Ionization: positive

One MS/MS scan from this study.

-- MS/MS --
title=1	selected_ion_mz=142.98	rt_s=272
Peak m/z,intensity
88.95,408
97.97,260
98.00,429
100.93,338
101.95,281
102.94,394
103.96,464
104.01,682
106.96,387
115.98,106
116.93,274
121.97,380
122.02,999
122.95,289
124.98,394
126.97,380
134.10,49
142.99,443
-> Likely inorganic or metal-containing ion. Confidence 0.65.
